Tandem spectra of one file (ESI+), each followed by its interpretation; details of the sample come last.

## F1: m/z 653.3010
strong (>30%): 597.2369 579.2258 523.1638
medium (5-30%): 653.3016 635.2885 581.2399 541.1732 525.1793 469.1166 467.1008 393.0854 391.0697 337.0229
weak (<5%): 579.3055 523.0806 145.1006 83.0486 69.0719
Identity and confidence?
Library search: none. Formula candidates: C29H49O16+ 0.77; C42H41N2O5+ 0.18. Top candidate: [M+H]+ of C29H48O16. Assuming C29H49O16+: fragments: 635.2885 C29H47O15+, 597.2369 C25H41O16+, 579.2258 C25H39O15+, 541.1732 C21H33O16+, 525.1793 C21H33O15+, 523.1638 C21H31O15+, 469.1166 C17H25O15+, 467.1008 C17H23O15+, 393.0854 C11H21O15+, 391.0697 C11H19O15+, 337.0229 C7H13O15+. Losses from the precursor: H2O to 635.2885, C4H8 to 597.2369. Eluted at 14.6 min.

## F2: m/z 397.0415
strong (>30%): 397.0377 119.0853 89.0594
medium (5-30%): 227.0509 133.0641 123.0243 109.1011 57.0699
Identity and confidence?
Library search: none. No formula scored well. Fragments with one fitting formula: 119.0853 C9H11+, 109.1011 C8H13+, 89.0594 C4H9O2+, 57.0699 C4H9+. Eluted at 14.6 min.

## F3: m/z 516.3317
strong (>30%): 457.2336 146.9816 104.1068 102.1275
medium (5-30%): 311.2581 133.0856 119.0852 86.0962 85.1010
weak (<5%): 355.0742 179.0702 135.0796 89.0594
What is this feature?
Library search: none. No formula scored well. Fragments with one fitting formula: 133.0856 C6H13O3+, 119.0852 C9H11+, 104.1068 C5H14NO+, 102.1275 C6H16N+, 86.0962 C5H12N+, 85.1010 C6H13+. Eluted at 14.7 min.

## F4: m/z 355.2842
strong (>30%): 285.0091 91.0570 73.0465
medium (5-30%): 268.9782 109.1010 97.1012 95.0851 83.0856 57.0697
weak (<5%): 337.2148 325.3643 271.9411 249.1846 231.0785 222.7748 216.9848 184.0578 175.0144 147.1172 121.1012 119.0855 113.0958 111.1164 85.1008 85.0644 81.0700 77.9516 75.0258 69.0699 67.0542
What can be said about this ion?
Reads as siloxane background ion. Confidence 0.95. Eluted at 14.6 min.

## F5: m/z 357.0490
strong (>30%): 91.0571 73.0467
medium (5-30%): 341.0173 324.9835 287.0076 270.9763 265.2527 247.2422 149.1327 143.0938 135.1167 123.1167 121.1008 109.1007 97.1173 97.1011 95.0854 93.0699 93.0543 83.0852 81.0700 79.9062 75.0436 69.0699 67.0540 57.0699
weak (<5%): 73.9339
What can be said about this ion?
Reads as siloxane background ion. Confidence 0.95. Eluted at 14.6 min.

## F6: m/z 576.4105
strong (>30%): 277.2159 [C18H29O2+] 165.0905 [C10H13O2+] 133.0855 [C6H13O3+] 89.0594 [C4H9O2+]
medium (5-30%): 559.3821 [C30H55O9+] 447.2587 [C22H39O9+] 321.2408 315.1803 [C16H27O6+] 277.1831 259.2053 [C18H27O+] 233.1897 [C16H25O+] 209.1166 [C12H17O3+] 177.1117 [C8H17O4+] 147.0795 [C10H11O+] 131.0696 [C6H11O3+] 121.0642 [C8H9O+] 87.0438 [C4H7O2+] 71.0853 [C5H11+]
weak (<5%): 403.2274 303.2321 [C20H31O2+] 255.1582 235.1327 [C14H19O3+] 221.1374 [C10H21O5+] 211.1336 202.1063 193.1209 [C12H17O2+] 191.1049 167.1055 [C10H15O2+] 163.1112 149.0958 [C10H13O+] 142.0858 135.0810 107.0697 [C4H11O3+] 102.0908
What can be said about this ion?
Tentatively Anapoe-X-114, CC(C)(C)CC(C)(C)c1ccc(OCCOCCOCCOCCOCCOCCOCCOCCO)cc1 (C30H54O9, [M+NH4]+). Confidence 0.52. Eluted at 14.6 min.
Chance of each structure for C30H54O9 [M+NH4]+: Anapoe-X-114, CC(C)(C)CC(C)(C)c1ccc(OCCOCCOCCOCCOCCOCCOCCOCCO)cc1: 52% | CCCCCCCCc1ccc(OCCOCCOCCOCCOCCOCCOCCOCCO)cc1: 11% | not listed: 37%

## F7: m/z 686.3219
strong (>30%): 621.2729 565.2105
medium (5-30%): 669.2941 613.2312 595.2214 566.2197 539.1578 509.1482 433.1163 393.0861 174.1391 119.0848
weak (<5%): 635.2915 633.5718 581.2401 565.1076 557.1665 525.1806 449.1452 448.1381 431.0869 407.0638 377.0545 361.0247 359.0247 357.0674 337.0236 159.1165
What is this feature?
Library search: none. No formula scored well. Losses from the precursor: NH3 to 669.2941. Fragments with one fitting formula: 119.0848 C9H11+. Eluted at 14.6 min.

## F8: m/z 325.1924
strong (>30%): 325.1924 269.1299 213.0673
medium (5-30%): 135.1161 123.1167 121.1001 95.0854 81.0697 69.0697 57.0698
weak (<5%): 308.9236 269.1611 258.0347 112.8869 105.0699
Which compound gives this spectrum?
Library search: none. Formula candidates: C18H30O3P+ 0.14. Losses from the precursor: C4H8 to 269.1299. Fragments with one fitting formula: 135.1161 C10H15+, 123.1167 C9H15+, 95.0854 C7H11+, 81.0697 C6H9+, 69.0697 C5H9+, 57.0698 C4H9+. Eluted at 14.6 min.

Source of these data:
Source: Homo sapiens
MS platform: Orbitrap Eclipse
Material: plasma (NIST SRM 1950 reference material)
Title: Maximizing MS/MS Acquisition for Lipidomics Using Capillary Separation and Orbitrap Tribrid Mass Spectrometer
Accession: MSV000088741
